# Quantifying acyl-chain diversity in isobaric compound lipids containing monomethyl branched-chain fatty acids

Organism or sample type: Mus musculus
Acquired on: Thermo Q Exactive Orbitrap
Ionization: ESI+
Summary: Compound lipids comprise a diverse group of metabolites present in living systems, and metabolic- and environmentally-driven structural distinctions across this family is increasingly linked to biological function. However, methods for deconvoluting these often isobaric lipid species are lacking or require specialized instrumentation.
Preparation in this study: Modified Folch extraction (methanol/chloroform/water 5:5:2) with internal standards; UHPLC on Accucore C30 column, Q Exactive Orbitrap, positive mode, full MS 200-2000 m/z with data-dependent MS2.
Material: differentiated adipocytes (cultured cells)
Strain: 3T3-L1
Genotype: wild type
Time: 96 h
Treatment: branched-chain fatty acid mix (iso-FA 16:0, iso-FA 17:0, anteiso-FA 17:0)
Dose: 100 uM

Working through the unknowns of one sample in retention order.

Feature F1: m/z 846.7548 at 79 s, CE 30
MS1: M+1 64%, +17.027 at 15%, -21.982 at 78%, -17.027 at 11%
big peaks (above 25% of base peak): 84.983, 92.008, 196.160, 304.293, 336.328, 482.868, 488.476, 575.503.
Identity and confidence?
Ion formula C53H100NO6+; adduct and structure open. This scan alone may not settle the call. Much of the strong signal is not assigned to this ion.

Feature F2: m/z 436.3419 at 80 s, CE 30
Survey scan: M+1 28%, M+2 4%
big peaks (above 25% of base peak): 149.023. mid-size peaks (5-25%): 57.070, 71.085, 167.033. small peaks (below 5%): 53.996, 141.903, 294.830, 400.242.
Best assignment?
Likely formula C26H42O4 ([M+NH4]+, ion C26H46NO4+). Class: Benzene and substituted derivatives.
Structure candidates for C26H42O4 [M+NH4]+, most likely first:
Dinonyl phthalate, CCCCCCCCCOC(=O)c1ccccc1C(=O)OCCCCCCCCC, p=0.11
Octyl decyl phthalate, CCCCCCCCCCOC(=O)c1ccccc1C(=O)OCCCCCCCC, p=0.05
1-O-heptyl 2-O-undecyl benzene-1,2-dicarboxylate, CCCCCCCCCCCOC(=O)c1ccccc1C(=O)OCCCCCCC, p=0.04
bis(2-ethylheptyl) benzene-1,2-dicarboxylate, CCCCCC(CC)COC(=O)c1ccccc1C(=O)OCC(CC)CCCCC, p=0.03
something else, p=0.77
Fragment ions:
167.033 = C8H7O4+
149.023 = C8H5O3+
71.085 = C5H11+
57.070 = C4H9+

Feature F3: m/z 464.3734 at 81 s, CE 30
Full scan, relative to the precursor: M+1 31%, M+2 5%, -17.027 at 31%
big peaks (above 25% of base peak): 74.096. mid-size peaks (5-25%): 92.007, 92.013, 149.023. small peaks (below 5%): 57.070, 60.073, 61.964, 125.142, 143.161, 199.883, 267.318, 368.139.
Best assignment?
Tentative composition C28H50NO4+.
Fragment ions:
149.023 = C8H5O3+
74.096 = C4H12N+

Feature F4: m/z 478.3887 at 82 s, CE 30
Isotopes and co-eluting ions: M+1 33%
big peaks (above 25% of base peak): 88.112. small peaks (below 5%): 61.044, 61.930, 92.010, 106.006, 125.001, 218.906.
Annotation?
Tentative composition C29H52NO4+.
Fragment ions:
88.112 = C5H14N+

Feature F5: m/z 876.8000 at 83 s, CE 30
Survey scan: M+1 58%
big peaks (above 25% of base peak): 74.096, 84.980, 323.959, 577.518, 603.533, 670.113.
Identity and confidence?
Tentative composition C55H106NO6+.
Fragment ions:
603.533 = C39H71O4+
577.518 = C37H69O4+

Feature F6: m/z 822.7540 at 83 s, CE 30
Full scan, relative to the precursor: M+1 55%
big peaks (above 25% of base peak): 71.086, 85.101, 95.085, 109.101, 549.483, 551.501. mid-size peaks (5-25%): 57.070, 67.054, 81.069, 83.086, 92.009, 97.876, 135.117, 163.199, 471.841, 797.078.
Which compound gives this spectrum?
Ion formula C51H100NO6+; adduct and structure open. Class: Glycerolipids.
Fragment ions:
551.501 = C35H67O4+
135.117 = C10H15+
109.101 = C8H13+
95.085 = C7H11+
85.101 = C6H13+
83.086 = C6H11+
81.069 = C6H9+
71.086 = C5H11+
67.054 = C5H7+
57.070 = C4H9+

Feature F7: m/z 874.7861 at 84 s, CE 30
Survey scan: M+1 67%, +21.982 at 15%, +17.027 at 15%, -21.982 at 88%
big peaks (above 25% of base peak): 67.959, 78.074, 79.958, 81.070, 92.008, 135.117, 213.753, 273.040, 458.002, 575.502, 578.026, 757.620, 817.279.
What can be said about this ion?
Tentative composition C55H104NO6+.

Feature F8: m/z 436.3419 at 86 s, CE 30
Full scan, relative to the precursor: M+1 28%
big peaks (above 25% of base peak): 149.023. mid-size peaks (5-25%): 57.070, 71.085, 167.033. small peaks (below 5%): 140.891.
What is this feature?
Likely formula C26H42O4 ([M+NH4]+, ion C26H46NO4+).
Structure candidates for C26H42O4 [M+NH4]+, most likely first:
Dinonyl phthalate, CCCCCCCCCOC(=O)c1ccccc1C(=O)OCCCCCCCCC, p=0.11
Octyl decyl phthalate, CCCCCCCCCCOC(=O)c1ccccc1C(=O)OCCCCCCCC, p=0.05
1-O-heptyl 2-O-undecyl benzene-1,2-dicarboxylate, CCCCCCCCCCCOC(=O)c1ccccc1C(=O)OCCCCCCC, p=0.04
bis(2-ethylheptyl) benzene-1,2-dicarboxylate, CCCCCC(CC)COC(=O)c1ccccc1C(=O)OCC(CC)CCCCC, p=0.03
something else, p=0.77
Fragment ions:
167.033 = C8H7O4+
149.023 = C8H5O3+
71.085 = C5H11+
57.070 = C4H9+

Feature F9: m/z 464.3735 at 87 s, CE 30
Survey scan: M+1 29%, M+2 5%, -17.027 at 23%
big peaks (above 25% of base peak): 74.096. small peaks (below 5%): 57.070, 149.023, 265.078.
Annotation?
Tentative composition C28H50NO4+.
Fragment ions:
149.023 = C8H5O3+
74.096 = C4H12N+
57.070 = C4H9+

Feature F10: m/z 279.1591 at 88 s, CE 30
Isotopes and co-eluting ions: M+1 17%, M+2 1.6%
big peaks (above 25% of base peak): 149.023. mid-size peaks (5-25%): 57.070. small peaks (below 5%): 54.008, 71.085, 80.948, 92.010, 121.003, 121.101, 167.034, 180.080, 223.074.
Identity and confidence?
[M+H]+ of C16H22O4; best candidate, uncertain: MEHP, CCCCC(CC)COC(=O)c1ccccc1C(=O)O.
Structure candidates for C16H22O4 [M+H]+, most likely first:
MEHP, CCCCC(CC)COC(=O)c1ccccc1C(=O)O, p=0.65
Octyl hydrogen phthalate, CCCCCCCCOC(=O)c1ccccc1C(=O)O, p=0.04
something else, p=0.31
Fragment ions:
149.023 = C8H5O3+
71.085 = C5H11+
57.070 = C4H9+

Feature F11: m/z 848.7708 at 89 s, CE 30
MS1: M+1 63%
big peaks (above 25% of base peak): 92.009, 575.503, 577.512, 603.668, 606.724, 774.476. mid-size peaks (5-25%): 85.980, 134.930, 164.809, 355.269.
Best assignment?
Ion formula C53H102NO6+; adduct and structure open. This scan alone may not settle the call.

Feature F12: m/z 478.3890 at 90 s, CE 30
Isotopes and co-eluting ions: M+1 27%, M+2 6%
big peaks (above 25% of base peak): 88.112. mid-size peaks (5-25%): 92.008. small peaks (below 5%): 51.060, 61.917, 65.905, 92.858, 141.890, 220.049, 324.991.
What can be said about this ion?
Tentative composition C29H52NO4+.
Fragment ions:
88.112 = C5H14N+

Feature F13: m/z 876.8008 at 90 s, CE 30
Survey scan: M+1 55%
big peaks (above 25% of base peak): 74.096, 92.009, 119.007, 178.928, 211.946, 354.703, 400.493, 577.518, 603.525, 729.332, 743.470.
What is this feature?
Tentative composition C55H106NO6+. Much of the strong signal is not assigned to this ion.

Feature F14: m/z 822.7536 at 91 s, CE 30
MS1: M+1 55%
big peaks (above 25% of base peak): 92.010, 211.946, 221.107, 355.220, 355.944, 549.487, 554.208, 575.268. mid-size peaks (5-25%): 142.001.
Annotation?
Likely formula C51H96O6 ([M+NH4]+, ion C51H100NO6+). Much of the strong signal is not assigned to this ion.

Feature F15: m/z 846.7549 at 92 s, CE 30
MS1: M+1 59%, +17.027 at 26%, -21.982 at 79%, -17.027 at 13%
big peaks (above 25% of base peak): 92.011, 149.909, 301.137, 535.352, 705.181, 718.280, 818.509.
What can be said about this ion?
Tentative composition C53H100NO6+. This scan alone may not settle the call. Much of the strong signal is not assigned to this ion.

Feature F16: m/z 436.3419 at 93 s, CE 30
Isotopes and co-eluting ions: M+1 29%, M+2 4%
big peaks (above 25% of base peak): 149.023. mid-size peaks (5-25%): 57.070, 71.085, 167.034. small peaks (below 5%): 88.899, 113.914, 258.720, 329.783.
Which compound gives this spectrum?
Likely formula C26H42O4 ([M+NH4]+, ion C26H46NO4+). Class: Benzene and substituted derivatives.
Structure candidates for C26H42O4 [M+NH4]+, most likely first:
Dinonyl phthalate, CCCCCCCCCOC(=O)c1ccccc1C(=O)OCCCCCCCCC, p=0.11
Octyl decyl phthalate, CCCCCCCCCCOC(=O)c1ccccc1C(=O)OCCCCCCCC, p=0.05
1-O-heptyl 2-O-undecyl benzene-1,2-dicarboxylate, CCCCCCCCCCCOC(=O)c1ccccc1C(=O)OCCCCCCC, p=0.04
bis(2-ethylheptyl) benzene-1,2-dicarboxylate, CCCCCC(CC)COC(=O)c1ccccc1C(=O)OCC(CC)CCCCC, p=0.03
something else, p=0.77
Fragment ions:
167.034 = C8H7O4+
149.023 = C8H5O3+
71.085 = C5H11+
57.070 = C4H9+

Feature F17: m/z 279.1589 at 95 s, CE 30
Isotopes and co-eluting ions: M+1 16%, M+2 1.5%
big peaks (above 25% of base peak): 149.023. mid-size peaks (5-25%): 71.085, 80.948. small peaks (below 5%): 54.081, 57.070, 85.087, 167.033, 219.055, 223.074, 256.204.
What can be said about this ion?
[M+H]+ of C16H22O4; best candidate, uncertain: MEHP, CCCCC(CC)COC(=O)c1ccccc1C(=O)O.
Structure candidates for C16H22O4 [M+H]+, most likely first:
MEHP, CCCCC(CC)COC(=O)c1ccccc1C(=O)O, p=0.65
Octyl hydrogen phthalate, CCCCCCCCOC(=O)c1ccccc1C(=O)O, p=0.04
something else, p=0.31
Fragment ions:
149.023 = C8H5O3+
71.085 = C5H11+

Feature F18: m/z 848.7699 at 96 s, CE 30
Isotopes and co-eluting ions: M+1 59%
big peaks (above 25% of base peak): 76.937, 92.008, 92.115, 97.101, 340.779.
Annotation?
Tentative composition C53H102NO6+. Much of the strong signal is not assigned to this ion.

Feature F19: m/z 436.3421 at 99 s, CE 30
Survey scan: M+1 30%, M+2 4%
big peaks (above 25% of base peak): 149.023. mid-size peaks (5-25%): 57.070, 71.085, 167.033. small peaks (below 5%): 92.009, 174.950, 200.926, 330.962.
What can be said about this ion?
Likely formula C26H42O4 ([M+NH4]+, ion C26H46NO4+).
Structure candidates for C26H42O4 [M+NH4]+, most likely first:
Dinonyl phthalate, CCCCCCCCCOC(=O)c1ccccc1C(=O)OCCCCCCCCC, p=0.11
Octyl decyl phthalate, CCCCCCCCCCOC(=O)c1ccccc1C(=O)OCCCCCCCC, p=0.05
1-O-heptyl 2-O-undecyl benzene-1,2-dicarboxylate, CCCCCCCCCCCOC(=O)c1ccccc1C(=O)OCCCCCCC, p=0.04
bis(2-ethylheptyl) benzene-1,2-dicarboxylate, CCCCCC(CC)COC(=O)c1ccccc1C(=O)OCC(CC)CCCCC, p=0.03
something else, p=0.77
Fragment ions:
167.033 = C8H7O4+
149.023 = C8H5O3+
71.085 = C5H11+
57.070 = C4H9+

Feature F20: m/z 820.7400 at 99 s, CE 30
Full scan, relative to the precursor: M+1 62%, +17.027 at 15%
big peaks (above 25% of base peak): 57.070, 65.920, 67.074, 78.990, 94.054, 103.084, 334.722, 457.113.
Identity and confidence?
Ion formula C51H98NO6+; adduct and structure open. This scan alone may not settle the call. Much of the strong signal is not assigned to this ion.

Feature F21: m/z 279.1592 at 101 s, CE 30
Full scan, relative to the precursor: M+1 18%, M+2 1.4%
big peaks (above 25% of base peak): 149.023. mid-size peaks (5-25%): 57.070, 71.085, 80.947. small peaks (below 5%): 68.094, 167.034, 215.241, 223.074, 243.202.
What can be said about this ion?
[M+H]+ of C16H22O4; best candidate, uncertain: MEHP, CCCCC(CC)COC(=O)c1ccccc1C(=O)O. Class: Benzene and substituted derivatives.
Structure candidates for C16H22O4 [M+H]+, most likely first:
MEHP, CCCCC(CC)COC(=O)c1ccccc1C(=O)O, p=0.65
Octyl hydrogen phthalate, CCCCCCCCOC(=O)c1ccccc1C(=O)O, p=0.04
something else, p=0.31
Fragment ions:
149.023 = C8H5O3+
71.085 = C5H11+
57.070 = C4H9+

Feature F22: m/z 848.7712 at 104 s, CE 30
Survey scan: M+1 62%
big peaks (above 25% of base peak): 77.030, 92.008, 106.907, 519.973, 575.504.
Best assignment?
Ion formula C53H102NO6+; adduct and structure open. This scan alone may not settle the call. Much of the strong signal is not assigned to this ion.
